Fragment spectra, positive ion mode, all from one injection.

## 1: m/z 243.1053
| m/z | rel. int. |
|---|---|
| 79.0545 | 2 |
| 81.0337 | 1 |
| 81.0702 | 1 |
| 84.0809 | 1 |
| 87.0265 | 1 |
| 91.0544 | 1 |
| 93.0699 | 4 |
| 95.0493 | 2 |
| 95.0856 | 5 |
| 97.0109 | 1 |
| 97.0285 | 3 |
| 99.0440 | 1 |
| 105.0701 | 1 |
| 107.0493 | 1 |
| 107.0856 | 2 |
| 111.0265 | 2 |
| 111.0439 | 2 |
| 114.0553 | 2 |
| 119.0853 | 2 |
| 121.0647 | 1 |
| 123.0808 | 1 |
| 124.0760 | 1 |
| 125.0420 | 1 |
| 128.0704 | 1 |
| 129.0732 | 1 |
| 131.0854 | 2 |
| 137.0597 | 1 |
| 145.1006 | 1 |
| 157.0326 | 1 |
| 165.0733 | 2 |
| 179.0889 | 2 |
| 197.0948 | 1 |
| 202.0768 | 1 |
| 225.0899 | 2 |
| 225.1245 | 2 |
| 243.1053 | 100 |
Losses from the precursor: CH2O2 + H2O to 179.0889. By mass alone: 137.0597 C8H9O2+, 123.0808 C8H11O+, 121.0647 C8H9O+, 119.0853 C9H11+, 114.0553 C5H8NO2+, 111.0439 C6H7O2+, 107.0856 C8H11+, 107.0493 C7H7O+, 105.0701 C8H9+, 99.0440 C5H7O2+, 97.0285 C5H5O2+, 95.0856 C7H11+, 95.0493 C6H7O+, 93.0699 C7H9+, 91.0544 C7H7+, 81.0702 C6H9+, 81.0337 C5H5O+, 79.0545 C6H7+. Eluted at 0.9 min.

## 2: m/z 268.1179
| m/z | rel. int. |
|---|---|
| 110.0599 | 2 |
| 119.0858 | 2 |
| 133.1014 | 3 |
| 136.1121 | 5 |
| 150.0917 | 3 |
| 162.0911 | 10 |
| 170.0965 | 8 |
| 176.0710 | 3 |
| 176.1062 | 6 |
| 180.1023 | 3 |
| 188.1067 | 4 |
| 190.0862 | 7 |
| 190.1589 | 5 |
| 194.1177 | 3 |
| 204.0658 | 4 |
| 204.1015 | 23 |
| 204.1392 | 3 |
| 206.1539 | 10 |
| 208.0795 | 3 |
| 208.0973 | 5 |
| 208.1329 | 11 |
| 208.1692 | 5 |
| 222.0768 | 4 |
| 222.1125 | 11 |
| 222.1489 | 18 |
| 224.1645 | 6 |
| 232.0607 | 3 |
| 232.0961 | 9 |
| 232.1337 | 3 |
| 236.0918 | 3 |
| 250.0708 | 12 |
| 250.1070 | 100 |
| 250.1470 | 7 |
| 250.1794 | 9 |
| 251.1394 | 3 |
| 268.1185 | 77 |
Ion C13H18NO5+, likely [M+H]+ of C13H17NO5; structure open. (p = 0.88). Eluted at 2.7 min.
Peaks:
- 268.1185: precursor
- 250.1070: C13H16NO4+ loss of H2O
- 232.0961: C13H14NO3+ loss of 2 H2O
- 222.1125: C12H16NO3+ loss of CH2O2
- 208.0973: C11H14NO3+ loss of C2H4O2
- 204.1015: C12H14NO2+ loss of CH2O2 + H2O
- 204.0658: C11H10NO3+ loss of C2H8O2
- 190.0862: C11H12NO2+ loss of C2H6O3
- 188.1067: C12H14NO+ loss of CH4O4
- 176.1062: C11H14NO+ loss of C2H4O4
- 170.0965: C12H12N+ loss of CH6O5
- 162.0911: C10H12NO+
- 136.1121: C9H14N+

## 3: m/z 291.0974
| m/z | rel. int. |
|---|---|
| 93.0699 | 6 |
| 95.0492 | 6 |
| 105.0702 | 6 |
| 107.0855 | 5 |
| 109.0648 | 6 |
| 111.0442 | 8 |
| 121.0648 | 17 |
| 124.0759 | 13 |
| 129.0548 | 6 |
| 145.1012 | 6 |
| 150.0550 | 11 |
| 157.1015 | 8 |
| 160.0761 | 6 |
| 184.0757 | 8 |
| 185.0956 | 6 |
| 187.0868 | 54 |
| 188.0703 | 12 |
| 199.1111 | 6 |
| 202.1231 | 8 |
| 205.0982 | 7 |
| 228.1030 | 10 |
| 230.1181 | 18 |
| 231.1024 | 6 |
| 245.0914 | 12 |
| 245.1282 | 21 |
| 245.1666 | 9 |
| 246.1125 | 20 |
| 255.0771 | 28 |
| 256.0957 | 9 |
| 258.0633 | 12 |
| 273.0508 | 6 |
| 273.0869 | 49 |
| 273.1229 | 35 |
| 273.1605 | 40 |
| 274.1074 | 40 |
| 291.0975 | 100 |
Ion C14H15N2O5+, likely [M+H]+ of C14H14N2O5; structure open. (p = 0.82). Eluted at 3.3 min.
Peaks:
- 291.0975: precursor
- 273.0869: C14H13N2O4+ loss of H2O
- 258.0633: C13H10N2O4+•
- 255.0771: C14H11N2O3+ loss of 2 H2O
- 245.0914: C13H13N2O3+ loss of CH2O2
- 205.0982: C11H13N2O2+ loss of C3H2O3
- 188.0703: C11H10NO2+
- 187.0868: C11H11N2O+
- 185.0956: C13H13O+
- 184.0757: C12H10NO+
- 160.0761: C10H10NO+
- 157.1015: C12H13+
- 150.0550: C8H8NO2+
- 129.0548: C6H9O3+
- 124.0759: C7H10NO+
- 121.0648: C8H9O+
- 111.0442: C6H7O2+
- 109.0648: C7H9O+
- 107.0855: C8H11+
- 105.0702: C8H9+
- 95.0492: C6H7O+
- 93.0699: C7H9+

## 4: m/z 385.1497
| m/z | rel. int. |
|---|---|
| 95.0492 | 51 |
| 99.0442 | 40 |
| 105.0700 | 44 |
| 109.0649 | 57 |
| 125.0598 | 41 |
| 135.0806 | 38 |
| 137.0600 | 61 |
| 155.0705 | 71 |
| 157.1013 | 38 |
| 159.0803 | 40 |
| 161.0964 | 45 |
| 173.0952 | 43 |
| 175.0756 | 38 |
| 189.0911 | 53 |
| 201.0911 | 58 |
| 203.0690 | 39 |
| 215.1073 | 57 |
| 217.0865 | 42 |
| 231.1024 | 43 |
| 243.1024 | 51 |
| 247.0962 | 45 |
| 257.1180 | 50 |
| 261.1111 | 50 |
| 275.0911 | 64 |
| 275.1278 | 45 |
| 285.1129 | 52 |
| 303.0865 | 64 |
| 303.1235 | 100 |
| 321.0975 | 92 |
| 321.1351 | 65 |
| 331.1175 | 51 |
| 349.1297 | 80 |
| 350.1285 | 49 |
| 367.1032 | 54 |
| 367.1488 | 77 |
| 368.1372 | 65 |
Ion formula probably C18H25O9+. Another ion of the same compound would help confirm this. (p = 0.83). Eluted at 3.4 min.
Peaks:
- 331.1175: C18H19O6+ loss of 3 H2O
- 321.0975: C16H17O7+ loss of C2H8O2
- 303.1235: C17H19O5+ loss of CH6O4
- 303.0865: C16H15O6+ loss of C2H10O3
- 285.1129: C17H17O4+
- 275.1278: C16H19O4+
- 275.0911: C15H15O5+
- 257.1180: C16H17O3+
- 247.0962: C14H15O4+
- 243.1024: C15H15O3+
- 231.1024: C14H15O3+
- 217.0865: C13H13O3+
- 215.1073: C14H15O2+
- 201.0911: C13H13O2+
- 189.0911: C12H13O2+
- 175.0756: C11H11O2+
- 161.0964: C11H13O+
- 159.0803: C11H11O+
- 157.1013: C12H13+
- 155.0705: C8H11O3+
- 137.0600: C8H9O2+
- 135.0806: C9H11O+
- 125.0598: C7H9O2+
- 109.0649: C7H9O+
- 105.0700: C8H9+
- 99.0442: C5H7O2+
- 95.0492: C6H7O+

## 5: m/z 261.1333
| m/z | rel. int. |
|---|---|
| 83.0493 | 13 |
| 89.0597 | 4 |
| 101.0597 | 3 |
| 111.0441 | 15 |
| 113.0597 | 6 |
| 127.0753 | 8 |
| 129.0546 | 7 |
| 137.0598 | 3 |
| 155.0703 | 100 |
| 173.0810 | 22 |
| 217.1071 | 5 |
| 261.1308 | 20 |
Probably not a sample metabolite as such: magnesium adduct ion, MgC12H19N3O2+. (p = 0.65). Eluted at 3.8 min.

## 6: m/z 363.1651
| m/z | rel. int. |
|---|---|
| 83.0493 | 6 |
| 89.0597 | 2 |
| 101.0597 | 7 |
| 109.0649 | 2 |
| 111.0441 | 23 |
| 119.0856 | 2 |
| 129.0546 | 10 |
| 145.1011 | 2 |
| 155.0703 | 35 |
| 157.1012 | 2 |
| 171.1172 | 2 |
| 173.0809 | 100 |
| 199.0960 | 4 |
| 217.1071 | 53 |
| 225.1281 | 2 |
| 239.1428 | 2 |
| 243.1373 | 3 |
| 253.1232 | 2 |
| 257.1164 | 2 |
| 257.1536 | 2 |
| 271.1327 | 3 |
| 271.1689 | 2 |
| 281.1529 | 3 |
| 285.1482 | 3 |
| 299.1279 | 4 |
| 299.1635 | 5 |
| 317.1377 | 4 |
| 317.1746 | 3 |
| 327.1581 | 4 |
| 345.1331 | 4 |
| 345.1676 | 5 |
Tentatively O=C(O)CCCCC(=O)OCCOCCOC(=O)CCCCC(=O)O (C16H26O9, [M+H]+). Likely class: Carboxylic acids and derivatives. (p = 0.54). Eluted at 5.7 min.
Ranked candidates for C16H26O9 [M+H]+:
- O=C(O)CCCCC(=O)OCCOCCOC(=O)CCCCC(=O)O (0.54)
- other (0.46)
Peaks:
- 217.1071: C10H17O5+
- 173.0809: C8H13O4+
- 155.0703: C8H11O3+
- 129.0546: C6H9O3+
- 111.0441: C6H7O2+
- 101.0597: C5H9O2+
- 83.0493: C5H7O+

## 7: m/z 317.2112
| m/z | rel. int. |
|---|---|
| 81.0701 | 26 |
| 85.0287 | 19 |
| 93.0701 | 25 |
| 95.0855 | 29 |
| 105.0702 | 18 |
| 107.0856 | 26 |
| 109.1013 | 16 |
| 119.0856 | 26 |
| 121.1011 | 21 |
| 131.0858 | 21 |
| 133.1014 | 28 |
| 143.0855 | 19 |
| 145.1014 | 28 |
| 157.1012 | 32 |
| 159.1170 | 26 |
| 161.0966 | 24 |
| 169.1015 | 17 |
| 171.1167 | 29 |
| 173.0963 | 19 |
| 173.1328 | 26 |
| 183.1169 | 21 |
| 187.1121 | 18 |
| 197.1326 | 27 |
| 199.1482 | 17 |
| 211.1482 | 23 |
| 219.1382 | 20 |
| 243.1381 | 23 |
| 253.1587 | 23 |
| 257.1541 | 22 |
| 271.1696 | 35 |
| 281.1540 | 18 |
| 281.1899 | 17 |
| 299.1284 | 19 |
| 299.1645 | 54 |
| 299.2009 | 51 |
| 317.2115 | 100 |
The ion is C20H29O3+. (p = 1.00). Eluted at 8.1 min.
Peaks:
- 317.2115: precursor
- 299.2009: C20H27O2+ loss of H2O
- 281.1899: C20H25O+ loss of 2 H2O
- 271.1696: C18H23O2+ loss of C2H6O
- 257.1541: C17H21O2+ loss of C3H8O
- 253.1587: C18H21O+ loss of C2H8O2
- 243.1381: C16H19O2+ loss of C4H10O
- 219.1382: C14H19O2+ loss of C6H10O
- 211.1482: C16H19+
- 199.1482: C15H19+
- 197.1326: C15H17+
- 187.1121: C13H15O+
- 183.1169: C14H15+
- 173.1328: C13H17+
- 173.0963: C12H13O+
- 171.1167: C13H15+
- 169.1015: C13H13+
- 161.0966: C11H13O+
- 159.1170: C12H15+
- 157.1012: C12H13+
- 143.0855: C11H11+
- 131.0858: C10H11+
- 119.0856: C9H11+
- 109.1013: C8H13+
- 107.0856: C8H11+
- 105.0702: C8H9+
- 95.0855: C7H11+
- 93.0701: C7H9+
- 85.0287: C4H5O2+
- 81.0701: C6H9+

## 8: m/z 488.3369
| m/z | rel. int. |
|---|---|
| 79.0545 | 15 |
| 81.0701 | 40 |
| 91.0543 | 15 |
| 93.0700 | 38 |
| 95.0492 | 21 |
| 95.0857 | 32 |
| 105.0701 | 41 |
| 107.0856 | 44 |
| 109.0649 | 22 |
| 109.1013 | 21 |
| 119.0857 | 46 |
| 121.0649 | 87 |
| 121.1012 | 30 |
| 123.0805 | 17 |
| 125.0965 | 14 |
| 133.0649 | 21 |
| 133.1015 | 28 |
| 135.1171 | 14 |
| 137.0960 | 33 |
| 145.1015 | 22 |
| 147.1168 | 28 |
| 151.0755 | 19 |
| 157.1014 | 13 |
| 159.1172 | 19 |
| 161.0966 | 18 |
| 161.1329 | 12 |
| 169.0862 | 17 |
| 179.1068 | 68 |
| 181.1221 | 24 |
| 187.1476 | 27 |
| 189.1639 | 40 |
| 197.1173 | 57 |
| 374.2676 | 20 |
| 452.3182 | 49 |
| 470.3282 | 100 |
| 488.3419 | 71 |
By mass alone: 169.0862 C9H13O3+, 161.1329 C12H17+, 159.1172 C12H15+, 157.1014 C12H13+, 151.0755 C9H11O2+, 147.1168 C11H15+, 137.0960 C9H13O+, 135.1171 C10H15+, 125.0965 C8H13O+, 123.0805 C8H11O+, 121.0649 C8H9O+, 119.0857 C9H11+, 109.1013 C8H13+, 109.0649 C7H9O+, 107.0856 C8H11+, 105.0701 C8H9+, 95.0857 C7H11+, 95.0492 C6H7O+, 93.0700 C7H9+, 91.0543 C7H7+, 81.0701 C6H9+, 79.0545 C6H7+. Eluted at 8.6 min.

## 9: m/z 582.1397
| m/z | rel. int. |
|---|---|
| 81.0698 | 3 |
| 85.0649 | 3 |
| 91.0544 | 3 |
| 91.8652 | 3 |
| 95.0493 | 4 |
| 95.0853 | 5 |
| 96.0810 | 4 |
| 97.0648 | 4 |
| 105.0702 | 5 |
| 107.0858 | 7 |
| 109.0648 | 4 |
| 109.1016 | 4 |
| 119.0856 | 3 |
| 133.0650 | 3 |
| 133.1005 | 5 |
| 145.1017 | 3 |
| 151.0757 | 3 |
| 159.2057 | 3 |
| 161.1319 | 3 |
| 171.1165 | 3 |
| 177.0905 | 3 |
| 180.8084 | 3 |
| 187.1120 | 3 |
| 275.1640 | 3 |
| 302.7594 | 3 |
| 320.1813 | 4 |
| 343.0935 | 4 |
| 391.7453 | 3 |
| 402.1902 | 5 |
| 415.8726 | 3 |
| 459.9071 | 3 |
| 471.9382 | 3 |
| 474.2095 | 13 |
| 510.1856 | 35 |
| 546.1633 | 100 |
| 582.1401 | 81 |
Losses from the precursor: HCl to 546.1633. By mass alone: 107.0858 C8H11+. Eluted at 9.5 min.

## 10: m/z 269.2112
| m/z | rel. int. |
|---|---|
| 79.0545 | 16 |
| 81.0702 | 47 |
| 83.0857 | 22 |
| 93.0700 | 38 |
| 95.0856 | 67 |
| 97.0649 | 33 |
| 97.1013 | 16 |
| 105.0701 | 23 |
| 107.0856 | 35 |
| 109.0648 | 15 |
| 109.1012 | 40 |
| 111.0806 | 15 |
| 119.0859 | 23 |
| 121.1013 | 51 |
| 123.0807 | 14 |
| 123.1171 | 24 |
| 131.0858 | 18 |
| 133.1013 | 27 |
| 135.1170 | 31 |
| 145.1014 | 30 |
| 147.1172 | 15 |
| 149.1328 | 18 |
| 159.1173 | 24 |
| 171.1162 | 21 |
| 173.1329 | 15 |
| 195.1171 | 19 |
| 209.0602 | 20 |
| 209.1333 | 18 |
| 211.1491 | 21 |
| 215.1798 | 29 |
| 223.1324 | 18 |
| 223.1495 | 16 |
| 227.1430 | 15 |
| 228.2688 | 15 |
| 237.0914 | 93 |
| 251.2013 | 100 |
Ion formula probably C16H29O3+. (p = 0.75). Eluted at 10.1 min.
Peaks:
- 251.2013: C16H27O2+ loss of H2O
- 215.1798: C16H23+ loss of 3 H2O
- 173.1329: C13H17+ loss of C3H12O3
- 171.1162: C13H15+ loss of C3H14O3
- 149.1328: C11H17+
- 147.1172: C11H15+
- 135.1170: C10H15+
- 131.0858: C10H11+
- 123.1171: C9H15+
- 123.0807: C8H11O+
- 119.0859: C9H11+
- 111.0806: C7H11O+
- 109.1012: C8H13+
- 109.0648: C7H9O+
- 107.0856: C8H11+
- 105.0701: C8H9+
- 97.1013: C7H13+
- 97.0649: C6H9O+
- 95.0856: C7H11+
- 93.0700: C7H9+
- 83.0857: C6H11+
- 81.0702: C6H9+
- 79.0545: C6H7+

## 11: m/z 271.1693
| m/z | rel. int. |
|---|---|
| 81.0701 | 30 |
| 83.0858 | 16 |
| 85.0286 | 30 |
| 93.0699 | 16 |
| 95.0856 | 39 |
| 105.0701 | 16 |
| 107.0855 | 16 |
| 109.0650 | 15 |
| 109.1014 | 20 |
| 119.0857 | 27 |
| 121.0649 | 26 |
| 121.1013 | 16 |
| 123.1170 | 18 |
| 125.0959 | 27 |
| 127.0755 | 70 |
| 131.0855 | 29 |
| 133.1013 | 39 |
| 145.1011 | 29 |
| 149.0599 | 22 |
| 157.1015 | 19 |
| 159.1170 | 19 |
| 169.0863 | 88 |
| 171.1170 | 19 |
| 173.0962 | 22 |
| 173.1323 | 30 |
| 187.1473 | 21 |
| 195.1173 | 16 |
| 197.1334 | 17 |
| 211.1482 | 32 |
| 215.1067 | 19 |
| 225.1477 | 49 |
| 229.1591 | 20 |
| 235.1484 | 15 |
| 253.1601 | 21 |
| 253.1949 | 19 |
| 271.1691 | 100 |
Ion formula probably C18H23O2+. (p = 0.81). Eluted at 10.8 min.
Peaks:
- 271.1691: precursor
- 235.1484: C18H19+ loss of 2 H2O
- 229.1591: C16H21O+ loss of C2H2O
- 215.1067: C14H15O2+ loss of C4H8
- 211.1482: C16H19+ loss of C2H4O2
- 197.1334: C15H17+ loss of C3H6O2
- 195.1173: C15H15+ loss of C3H8O2
- 187.1473: C14H19+ loss of C4H4O2
- 173.1323: C13H17+ loss of C5H6O2
- 173.0962: C12H13O+ loss of C6H10O
- 171.1170: C13H15+
- 159.1170: C12H15+
- 157.1015: C12H13+
- 149.0599: C9H9O2+
- 131.0855: C10H11+
- 127.0755: C7H11O2+
- 125.0959: C8H13O+
- 123.1170: C9H15+
- 121.0649: C8H9O+
- 119.0857: C9H11+
- 109.1014: C8H13+
- 109.0650: C7H9O+
- 107.0855: C8H11+
- 105.0701: C8H9+
- 95.0856: C7H11+
- 93.0699: C7H9+
- 85.0286: C4H5O2+
- 83.0858: C6H11+
- 81.0701: C6H9+

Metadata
Source given for the study: environmental samples
Acquired on: Q Exactive
Extract: solid phase extraction (PPL), methanol
Method: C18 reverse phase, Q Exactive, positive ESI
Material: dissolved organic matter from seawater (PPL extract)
Study: Lab ETNP 2017 and 2018
MassIVE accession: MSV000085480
